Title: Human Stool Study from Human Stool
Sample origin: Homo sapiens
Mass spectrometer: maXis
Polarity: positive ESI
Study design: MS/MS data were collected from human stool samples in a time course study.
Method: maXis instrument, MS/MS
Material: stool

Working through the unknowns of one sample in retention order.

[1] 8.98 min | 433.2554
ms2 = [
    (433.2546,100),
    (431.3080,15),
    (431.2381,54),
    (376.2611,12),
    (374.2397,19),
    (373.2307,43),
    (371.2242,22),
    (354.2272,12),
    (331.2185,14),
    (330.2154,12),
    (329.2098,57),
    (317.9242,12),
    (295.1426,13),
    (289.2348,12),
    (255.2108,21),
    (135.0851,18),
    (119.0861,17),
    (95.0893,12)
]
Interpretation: Ion formula probably C23H38NaO6+.

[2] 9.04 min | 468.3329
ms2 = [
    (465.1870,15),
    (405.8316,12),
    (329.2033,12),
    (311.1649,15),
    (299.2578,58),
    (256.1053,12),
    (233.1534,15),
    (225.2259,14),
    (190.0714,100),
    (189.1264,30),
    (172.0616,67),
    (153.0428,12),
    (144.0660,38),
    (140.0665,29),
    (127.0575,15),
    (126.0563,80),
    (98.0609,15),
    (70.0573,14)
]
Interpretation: Ion formula probably C26H46NO6+.
Peaks:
m/z 98.0609 C5H8NO+
m/z 126.0563 C6H8NO2+
m/z 144.0660 C6H10NO3+
m/z 172.0616 C7H10NO4+
m/z 189.1264 C13H17O+
m/z 190.0714 C7H12NO5+
m/z 233.1534 C15H21O2+
m/z 299.2578 C18H35O3+

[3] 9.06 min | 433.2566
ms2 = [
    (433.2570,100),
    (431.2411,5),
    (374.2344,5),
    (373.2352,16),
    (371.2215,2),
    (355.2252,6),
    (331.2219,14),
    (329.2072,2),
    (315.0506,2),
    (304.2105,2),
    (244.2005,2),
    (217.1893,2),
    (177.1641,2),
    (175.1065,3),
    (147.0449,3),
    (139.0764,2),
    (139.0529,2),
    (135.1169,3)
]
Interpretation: Ion formula probably C23H38NaO6+.
Peaks:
m/z 135.1169 C10H15+
m/z 139.0764 C8H11O2+
m/z 147.0449 C9H7O2+
m/z 177.1641 C13H21+
m/z 329.2072 C19H30NaO3+
m/z 331.2219 C19H32NaO3+
m/z 373.2352 C21H34NaO4+ loss of C2H4O2
m/z 433.2570 precursor

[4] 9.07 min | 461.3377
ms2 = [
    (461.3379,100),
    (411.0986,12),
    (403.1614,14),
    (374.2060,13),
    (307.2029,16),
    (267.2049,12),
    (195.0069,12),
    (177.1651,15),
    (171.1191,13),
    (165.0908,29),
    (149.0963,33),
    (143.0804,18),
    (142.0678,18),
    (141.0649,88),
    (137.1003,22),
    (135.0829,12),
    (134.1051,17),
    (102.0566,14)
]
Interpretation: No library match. Ranked ion formulas (unconfirmed): C27H45N2O4+ (score 0.16, explains 68%). Fragments with one fitting formula: 102.0566 C4H8NO2+.

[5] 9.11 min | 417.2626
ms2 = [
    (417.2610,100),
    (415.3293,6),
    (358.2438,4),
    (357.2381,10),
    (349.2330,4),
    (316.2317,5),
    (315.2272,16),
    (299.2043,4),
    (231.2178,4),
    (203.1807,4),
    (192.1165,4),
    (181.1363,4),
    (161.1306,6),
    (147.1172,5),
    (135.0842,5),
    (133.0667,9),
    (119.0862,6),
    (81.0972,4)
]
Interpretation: Ion formula probably C23H38NaO5+. A better scan would help confirm this.
Peaks:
m/z 119.0862 C9H11+
m/z 133.0667 C9H9O+
m/z 147.1172 C11H15+
m/z 203.1807 C15H23+
m/z 299.2043 C20H27O2+
m/z 315.2272 C19H32NaO2+
m/z 349.2330 C19H34NaO4+ loss of C4H4O
m/z 357.2381 C21H34NaO3+ loss of C2H4O2
m/z 417.2610 precursor

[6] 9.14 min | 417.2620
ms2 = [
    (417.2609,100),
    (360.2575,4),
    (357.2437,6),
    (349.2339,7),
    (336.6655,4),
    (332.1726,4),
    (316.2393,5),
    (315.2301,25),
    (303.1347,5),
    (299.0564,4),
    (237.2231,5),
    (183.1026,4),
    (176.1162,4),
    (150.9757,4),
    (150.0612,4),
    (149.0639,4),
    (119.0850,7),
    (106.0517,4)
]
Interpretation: Ion formula probably C23H38NaO5+. A better scan would help confirm this.

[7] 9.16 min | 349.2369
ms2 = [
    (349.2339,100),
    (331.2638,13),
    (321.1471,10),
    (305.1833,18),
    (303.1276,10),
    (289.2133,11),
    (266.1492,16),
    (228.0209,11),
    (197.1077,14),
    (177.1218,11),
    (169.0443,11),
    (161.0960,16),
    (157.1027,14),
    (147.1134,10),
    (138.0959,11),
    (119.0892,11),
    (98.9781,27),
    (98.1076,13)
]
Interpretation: Ion formula probably C21H33O4+.

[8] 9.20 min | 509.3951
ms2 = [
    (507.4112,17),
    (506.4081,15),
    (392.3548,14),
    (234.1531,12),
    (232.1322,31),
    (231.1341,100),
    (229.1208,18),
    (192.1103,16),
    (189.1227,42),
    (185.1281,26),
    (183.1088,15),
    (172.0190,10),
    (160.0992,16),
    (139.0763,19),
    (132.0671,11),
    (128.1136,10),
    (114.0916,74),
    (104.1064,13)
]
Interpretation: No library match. Ranked ion formulas (unconfirmed): C29H53N2O5+ (score 0.23, explains 80%). Fragments with one fitting formula: 104.1064 C5H14NO+.

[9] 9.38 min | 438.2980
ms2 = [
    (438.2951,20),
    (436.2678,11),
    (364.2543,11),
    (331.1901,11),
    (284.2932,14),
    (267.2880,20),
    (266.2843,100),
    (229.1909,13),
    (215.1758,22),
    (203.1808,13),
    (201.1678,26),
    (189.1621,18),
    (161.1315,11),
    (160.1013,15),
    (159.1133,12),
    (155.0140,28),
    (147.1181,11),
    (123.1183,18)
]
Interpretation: Tentatively the lipid LPE O-16:1 (C21H44NO6P, [M+H]+). A better scan would help confirm this.
Peaks:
m/z 123.1183 C9H15+
m/z 147.1181 C11H15+
m/z 161.1315 C12H17+
m/z 189.1621 C14H21+
m/z 203.1808 C15H23+
m/z 266.2843 C18H36N+
m/z 284.2932 C18H38NO+
m/z 438.2951 precursor

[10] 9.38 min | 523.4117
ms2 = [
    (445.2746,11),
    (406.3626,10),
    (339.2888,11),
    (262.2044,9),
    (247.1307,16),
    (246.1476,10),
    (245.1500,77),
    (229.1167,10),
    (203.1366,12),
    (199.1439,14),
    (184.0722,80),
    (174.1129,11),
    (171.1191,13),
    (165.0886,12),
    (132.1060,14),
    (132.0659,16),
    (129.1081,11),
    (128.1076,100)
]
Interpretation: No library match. No confident formula.

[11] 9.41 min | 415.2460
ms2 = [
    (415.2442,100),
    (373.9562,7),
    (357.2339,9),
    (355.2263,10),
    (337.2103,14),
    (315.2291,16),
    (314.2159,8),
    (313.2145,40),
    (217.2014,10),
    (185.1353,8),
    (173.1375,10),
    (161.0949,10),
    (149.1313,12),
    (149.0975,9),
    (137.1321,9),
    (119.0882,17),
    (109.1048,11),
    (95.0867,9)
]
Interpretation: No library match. No confident formula. Losses from the precursor: C2H4O2 to 355.2263. Fragments with one fitting formula: 95.0867 C7H11+.

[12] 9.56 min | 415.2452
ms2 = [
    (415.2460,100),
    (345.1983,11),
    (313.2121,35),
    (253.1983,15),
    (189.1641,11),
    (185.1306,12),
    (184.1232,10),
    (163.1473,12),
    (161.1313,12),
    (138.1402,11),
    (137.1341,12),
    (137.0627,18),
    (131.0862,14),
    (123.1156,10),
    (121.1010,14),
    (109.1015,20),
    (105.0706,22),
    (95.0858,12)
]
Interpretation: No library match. No confident formula. Fragments with one fitting formula: 137.1341 C10H17+, 105.0706 C8H9+.

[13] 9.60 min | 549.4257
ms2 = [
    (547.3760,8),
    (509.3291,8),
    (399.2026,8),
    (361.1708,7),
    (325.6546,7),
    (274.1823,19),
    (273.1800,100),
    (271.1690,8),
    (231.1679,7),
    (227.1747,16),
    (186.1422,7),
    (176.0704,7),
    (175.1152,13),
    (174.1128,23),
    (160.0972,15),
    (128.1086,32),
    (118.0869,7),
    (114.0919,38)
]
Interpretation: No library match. No confident formula. Fragments with one fitting formula: 118.0869 C5H12NO2+.

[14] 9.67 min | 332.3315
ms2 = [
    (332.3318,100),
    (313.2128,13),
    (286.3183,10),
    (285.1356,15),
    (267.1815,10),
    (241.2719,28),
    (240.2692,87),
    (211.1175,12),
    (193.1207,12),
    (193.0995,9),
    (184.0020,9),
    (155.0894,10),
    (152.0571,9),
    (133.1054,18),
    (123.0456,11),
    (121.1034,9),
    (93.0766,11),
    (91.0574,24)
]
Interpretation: Tentatively Benzyl-dimethyl-tetradecylammonium, CCCCCCCCCCCCCC[N+](C)(C)Cc1ccccc1 or a related isomer (C23H42N, [M]+).

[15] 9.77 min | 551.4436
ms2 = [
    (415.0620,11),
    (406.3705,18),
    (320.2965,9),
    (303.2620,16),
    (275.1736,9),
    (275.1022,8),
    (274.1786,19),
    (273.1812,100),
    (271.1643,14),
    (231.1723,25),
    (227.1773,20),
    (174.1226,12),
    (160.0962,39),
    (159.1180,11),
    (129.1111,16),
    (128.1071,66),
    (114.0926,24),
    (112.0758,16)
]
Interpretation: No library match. Ranked ion formulas (unconfirmed): C32H59N2O5+ (score 0.11, explains 88%).
